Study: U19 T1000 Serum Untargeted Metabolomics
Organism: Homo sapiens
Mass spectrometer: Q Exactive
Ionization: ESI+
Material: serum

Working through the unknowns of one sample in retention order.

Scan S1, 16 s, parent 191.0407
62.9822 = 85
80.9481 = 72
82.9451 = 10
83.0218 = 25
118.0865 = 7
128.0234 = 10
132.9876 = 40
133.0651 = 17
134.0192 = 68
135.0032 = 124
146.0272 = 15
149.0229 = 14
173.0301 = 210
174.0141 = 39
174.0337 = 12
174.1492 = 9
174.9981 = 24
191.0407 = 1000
Mass differences fit NH3 to 174.0141, H2O to 173.0301.

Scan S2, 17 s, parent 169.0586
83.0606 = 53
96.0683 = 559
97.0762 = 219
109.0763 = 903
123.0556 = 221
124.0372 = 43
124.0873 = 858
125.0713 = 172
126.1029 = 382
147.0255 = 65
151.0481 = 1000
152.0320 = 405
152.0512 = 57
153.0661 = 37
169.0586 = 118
Best structure, with high confidence: Glutamine, NC(=O)CCC(N)C(=O)O (C5H10N2O3, [M+Na]+).

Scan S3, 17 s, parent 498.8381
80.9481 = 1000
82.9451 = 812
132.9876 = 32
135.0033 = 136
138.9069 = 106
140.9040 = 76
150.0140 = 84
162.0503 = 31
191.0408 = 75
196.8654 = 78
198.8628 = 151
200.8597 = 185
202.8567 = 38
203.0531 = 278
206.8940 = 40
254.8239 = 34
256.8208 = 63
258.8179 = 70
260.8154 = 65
Reads as inorganic or metal-containing ion. Confidence 0.80.

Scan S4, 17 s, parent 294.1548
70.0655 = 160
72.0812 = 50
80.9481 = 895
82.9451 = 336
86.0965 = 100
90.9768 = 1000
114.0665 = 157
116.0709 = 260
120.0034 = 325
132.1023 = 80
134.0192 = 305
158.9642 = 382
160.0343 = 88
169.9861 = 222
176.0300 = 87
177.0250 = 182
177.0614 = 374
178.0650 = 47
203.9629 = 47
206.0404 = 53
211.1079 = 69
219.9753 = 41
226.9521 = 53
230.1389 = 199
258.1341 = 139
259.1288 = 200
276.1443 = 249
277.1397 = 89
C12H24NO7+; most likely C12H23NO7 as [M+H]+. No structure assigned. Some main peaks are unassigned, so the spectrum may be mixed.

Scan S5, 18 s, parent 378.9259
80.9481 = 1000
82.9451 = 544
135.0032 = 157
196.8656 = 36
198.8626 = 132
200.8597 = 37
Reads as inorganic or metal-containing ion. Confidence 0.80.

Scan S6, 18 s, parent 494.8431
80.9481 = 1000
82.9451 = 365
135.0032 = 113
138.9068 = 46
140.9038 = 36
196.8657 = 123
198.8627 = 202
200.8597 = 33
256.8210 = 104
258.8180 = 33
Reads as inorganic or metal-containing ion. Confidence 0.80.

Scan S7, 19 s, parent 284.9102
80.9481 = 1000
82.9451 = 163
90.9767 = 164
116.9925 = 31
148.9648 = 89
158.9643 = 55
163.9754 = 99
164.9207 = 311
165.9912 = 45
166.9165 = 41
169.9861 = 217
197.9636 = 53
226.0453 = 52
Reads as inorganic or metal-containing ion. Confidence 0.80.

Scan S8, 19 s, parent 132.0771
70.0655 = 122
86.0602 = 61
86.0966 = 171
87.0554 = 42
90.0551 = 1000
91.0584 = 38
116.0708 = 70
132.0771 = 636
[M+H]+ of C4H9N3O2, probably Creatine, CN(CC(=O)O)C(=N)N. Likely class: Carboxylic acids and derivatives. Confidence 0.89.
Chance of each structure for C4H9N3O2 [M+H]+: Creatine, CN(CC(=O)O)C(=N)N, p=89% | none of these, p=11%
Peaks: 87.0554 C3H7N2O+ (loss of CH3NO) | 90.0551 C3H8NO2+ (loss of CH2N2) | 132.0771 precursor

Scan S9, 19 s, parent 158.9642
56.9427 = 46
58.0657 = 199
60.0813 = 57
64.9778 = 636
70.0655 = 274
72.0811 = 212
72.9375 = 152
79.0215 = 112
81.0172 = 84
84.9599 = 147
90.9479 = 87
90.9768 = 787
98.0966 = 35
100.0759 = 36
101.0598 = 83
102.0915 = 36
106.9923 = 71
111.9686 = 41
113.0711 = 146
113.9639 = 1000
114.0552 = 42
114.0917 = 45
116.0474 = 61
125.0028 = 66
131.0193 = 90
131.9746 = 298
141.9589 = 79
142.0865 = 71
Reads as inorganic or metal-containing ion. A better scan would help confirm this. Confidence 0.78.

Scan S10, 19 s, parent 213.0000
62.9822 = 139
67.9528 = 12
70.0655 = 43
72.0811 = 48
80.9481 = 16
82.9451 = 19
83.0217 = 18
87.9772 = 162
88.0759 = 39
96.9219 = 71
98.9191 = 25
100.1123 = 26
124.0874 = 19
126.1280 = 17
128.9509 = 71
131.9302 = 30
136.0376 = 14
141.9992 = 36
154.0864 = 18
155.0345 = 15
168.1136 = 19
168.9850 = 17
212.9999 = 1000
Reads as inorganic or metal-containing ion. A better scan would help confirm this. Confidence 0.78.

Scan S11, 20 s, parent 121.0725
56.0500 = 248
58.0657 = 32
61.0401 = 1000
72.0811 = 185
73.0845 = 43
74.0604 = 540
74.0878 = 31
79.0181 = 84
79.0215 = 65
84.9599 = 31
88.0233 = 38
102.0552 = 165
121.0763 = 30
Ion formula probably C2H9N4O2+. The call may need more than this one scan.

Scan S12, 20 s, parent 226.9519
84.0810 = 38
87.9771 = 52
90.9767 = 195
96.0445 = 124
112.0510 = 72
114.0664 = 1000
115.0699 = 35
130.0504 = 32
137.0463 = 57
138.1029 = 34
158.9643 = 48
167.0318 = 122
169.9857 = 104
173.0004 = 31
Likely salt cluster ion: C3H3O6Na4+. A better scan would help confirm this. Confidence 0.95.

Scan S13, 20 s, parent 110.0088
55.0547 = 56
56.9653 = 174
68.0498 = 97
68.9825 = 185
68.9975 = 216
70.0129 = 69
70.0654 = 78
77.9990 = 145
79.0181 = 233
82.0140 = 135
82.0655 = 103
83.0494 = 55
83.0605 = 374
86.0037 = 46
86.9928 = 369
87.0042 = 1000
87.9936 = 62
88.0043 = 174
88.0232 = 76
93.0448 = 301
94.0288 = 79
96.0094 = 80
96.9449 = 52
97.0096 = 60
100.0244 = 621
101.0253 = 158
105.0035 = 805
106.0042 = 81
Likely magnesium adduct ion: MgC3H4NO2+. A better scan would help confirm this. Confidence 0.87.

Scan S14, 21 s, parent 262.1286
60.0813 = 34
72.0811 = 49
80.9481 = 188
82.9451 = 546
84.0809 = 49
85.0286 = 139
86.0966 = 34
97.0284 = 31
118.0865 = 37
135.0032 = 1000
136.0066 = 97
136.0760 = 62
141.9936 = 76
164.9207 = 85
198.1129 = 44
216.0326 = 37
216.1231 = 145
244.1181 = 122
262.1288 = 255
Ion formula probably C11H20NO6+. A better scan would help confirm this. Some main peaks are unassigned, so the spectrum may be mixed.

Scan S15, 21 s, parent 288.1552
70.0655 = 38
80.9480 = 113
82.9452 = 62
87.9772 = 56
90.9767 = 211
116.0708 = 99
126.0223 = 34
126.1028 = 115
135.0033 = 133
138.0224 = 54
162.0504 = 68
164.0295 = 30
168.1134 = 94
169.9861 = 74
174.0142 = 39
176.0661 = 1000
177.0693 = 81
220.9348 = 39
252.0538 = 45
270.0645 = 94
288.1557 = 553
Mass differences fit C6H10O5 to 126.1028. By mass alone: 168.1134 C8H14N3O+, 126.1028 C6H12N3+, 116.0708 C5H10NO2+.

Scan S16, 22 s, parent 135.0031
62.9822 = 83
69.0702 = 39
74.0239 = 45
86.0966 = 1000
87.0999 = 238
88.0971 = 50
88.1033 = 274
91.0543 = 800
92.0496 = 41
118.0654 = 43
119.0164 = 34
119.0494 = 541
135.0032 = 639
Unassigned.

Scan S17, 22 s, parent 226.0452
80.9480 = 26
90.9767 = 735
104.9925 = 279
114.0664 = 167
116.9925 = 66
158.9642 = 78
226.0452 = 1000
Reads as inorganic or metal-containing ion. Confidence 0.80.

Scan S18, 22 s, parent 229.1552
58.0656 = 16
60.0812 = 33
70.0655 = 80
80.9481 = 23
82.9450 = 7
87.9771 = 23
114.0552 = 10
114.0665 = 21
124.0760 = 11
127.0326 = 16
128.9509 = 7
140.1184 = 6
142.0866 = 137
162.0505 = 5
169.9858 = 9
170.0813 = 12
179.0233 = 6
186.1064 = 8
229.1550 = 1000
Tentatively Tmap, CC(C(=O)N1CCCC1C(=O)[O-])[N+](C)(C)C (C11H21N2O3, [M]+). Likely class: Carboxylic acids and derivatives. Confidence 0.68.
Chance of each structure for C11H20N2O3 [M]+: Tmap, CC(C(=O)N1CCCC1C(=O)[O-])[N+](C)(C)C, p=68% | none of these, p=32%
Peaks: 58.0656 C3H8N+ | 60.0812 C3H10N+ | 70.0655 C4H8N+ | 114.0552 C5H8NO2+ | 124.0760 C7H10NO+ | 142.0866 C7H12NO2+ (loss of C4H9NO) | 170.0813 C8H12NO3+ (loss of C3H9N) | 229.1550 precursor

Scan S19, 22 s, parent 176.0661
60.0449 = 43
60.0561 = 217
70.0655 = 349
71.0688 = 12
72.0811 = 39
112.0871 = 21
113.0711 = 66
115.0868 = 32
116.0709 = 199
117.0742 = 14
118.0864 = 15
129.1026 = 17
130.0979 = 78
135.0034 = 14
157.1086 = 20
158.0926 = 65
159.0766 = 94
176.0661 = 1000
By mass alone: 113.0711 C5H9N2O+, 60.0449 C2H6NO+.
